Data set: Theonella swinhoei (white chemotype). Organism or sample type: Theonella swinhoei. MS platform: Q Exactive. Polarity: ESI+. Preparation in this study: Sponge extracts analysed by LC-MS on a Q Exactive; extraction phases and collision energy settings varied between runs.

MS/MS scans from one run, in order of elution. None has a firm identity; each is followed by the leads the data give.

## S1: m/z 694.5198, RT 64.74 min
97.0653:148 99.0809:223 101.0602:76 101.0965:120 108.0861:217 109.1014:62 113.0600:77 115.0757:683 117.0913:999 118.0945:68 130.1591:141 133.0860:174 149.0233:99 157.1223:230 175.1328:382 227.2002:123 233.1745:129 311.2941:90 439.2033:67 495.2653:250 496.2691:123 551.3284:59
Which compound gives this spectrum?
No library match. Formula: undetermined. Small ions: 130.1591 C8H20N+, 117.0913 C6H13O2+, 115.0757 C6H11O2+, 113.0600 C6H9O2+, 109.1014 C8H13+, 101.0965 C6H13O+, 101.0602 C5H9O2+, 99.0809 C6H11O+, 97.0653 C6H9O+.

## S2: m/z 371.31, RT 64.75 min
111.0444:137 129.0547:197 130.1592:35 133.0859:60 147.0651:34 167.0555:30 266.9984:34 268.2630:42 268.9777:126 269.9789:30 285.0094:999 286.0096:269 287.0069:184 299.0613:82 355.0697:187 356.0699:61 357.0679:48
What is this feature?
Likely siloxane background ion. (p = 0.95)

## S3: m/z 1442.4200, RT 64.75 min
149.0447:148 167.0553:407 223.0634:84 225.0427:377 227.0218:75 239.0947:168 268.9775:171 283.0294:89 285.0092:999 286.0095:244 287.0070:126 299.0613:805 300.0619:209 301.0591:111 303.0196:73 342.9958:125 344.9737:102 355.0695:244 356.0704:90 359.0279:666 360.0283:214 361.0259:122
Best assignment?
Likely siloxane background ion. (p = 0.95)

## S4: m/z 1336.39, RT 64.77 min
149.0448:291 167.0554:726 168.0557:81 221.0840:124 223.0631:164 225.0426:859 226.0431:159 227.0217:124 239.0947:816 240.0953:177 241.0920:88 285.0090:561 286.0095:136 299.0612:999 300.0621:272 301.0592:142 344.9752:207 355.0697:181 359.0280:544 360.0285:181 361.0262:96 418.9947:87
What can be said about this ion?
Likely siloxane background ion. (p = 0.95)

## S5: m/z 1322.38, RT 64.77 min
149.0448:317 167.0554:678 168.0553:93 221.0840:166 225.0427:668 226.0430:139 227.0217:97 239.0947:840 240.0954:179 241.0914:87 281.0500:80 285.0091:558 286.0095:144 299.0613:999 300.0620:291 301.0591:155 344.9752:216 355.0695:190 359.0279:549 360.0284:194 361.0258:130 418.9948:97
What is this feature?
Likely siloxane background ion. (p = 0.95)

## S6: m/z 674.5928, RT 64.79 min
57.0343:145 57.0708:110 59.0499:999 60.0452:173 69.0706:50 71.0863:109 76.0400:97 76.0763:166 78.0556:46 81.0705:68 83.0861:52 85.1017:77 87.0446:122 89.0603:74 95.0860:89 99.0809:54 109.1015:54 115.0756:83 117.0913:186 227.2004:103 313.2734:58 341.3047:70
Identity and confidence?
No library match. Formula: undetermined. Small ions: 117.0913 C6H13O2+, 115.0756 C6H11O2+, 109.1015 C8H13+, 99.0809 C6H11O+, 95.0860 C7H11+, 89.0603 C4H9O2+, 87.0446 C4H7O2+, 85.1017 C6H13+, 83.0861 C6H11+, 81.0705 C6H9+, 76.0763 C3H10NO+, 76.0400 C2H6NO2+, 71.0863 C5H11+, 60.0452 C2H6NO+, 59.0499 C3H7O+, 57.0343 C3H5O+.

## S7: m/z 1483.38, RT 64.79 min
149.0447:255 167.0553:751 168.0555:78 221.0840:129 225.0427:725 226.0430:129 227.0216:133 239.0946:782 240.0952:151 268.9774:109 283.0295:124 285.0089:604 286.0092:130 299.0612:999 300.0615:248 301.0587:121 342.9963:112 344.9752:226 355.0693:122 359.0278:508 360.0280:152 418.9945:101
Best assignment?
Likely siloxane background ion. (p = 0.95)

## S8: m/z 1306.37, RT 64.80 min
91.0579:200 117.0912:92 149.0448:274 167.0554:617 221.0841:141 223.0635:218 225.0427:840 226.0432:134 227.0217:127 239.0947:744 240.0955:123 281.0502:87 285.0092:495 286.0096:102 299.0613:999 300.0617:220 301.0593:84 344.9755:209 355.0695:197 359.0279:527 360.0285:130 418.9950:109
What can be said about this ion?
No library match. Formula: undetermined. Small ions: 117.0912 C6H13O2+.

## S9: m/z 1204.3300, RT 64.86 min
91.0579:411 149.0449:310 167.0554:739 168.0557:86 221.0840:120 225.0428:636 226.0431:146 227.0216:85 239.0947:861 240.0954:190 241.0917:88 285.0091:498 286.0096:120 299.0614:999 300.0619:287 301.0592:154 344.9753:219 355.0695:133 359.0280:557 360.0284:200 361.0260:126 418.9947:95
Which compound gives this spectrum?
Likely siloxane background ion. (p = 0.95)

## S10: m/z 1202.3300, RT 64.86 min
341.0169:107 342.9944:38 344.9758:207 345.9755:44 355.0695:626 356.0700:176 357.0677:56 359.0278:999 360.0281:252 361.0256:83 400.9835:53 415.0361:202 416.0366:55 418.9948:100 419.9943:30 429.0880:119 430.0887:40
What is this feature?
Likely siloxane background ion. (p = 0.95)

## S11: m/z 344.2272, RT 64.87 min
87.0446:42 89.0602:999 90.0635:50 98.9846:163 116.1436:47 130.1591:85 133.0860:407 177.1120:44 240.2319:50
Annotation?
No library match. Formula: undetermined. Small ions: 130.1591 C8H20N+, 89.0602 C4H9O2+.

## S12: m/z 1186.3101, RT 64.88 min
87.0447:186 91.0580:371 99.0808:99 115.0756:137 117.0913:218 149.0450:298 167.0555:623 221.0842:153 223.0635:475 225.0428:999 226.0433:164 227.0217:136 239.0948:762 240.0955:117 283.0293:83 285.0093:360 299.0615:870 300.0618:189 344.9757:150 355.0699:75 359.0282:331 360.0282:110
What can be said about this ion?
Likely siloxane background ion. (p = 0.95)

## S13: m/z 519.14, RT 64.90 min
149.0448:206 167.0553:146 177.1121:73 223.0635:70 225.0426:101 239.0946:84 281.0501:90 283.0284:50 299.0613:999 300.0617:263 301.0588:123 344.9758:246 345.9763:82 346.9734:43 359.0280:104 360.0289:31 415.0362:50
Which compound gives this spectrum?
Likely siloxane background ion. (p = 0.95)

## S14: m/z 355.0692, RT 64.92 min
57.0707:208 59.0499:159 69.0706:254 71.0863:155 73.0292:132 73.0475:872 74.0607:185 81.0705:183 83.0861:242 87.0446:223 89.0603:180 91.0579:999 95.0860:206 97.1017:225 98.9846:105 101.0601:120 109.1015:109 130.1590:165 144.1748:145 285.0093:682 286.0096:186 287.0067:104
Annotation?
Likely siloxane background ion. (p = 0.95)

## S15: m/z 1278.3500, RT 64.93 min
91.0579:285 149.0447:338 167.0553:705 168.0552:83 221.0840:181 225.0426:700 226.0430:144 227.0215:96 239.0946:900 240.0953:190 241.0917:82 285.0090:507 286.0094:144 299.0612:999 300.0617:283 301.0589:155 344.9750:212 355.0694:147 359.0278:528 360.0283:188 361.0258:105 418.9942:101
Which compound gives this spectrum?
Likely siloxane background ion. (p = 0.95)
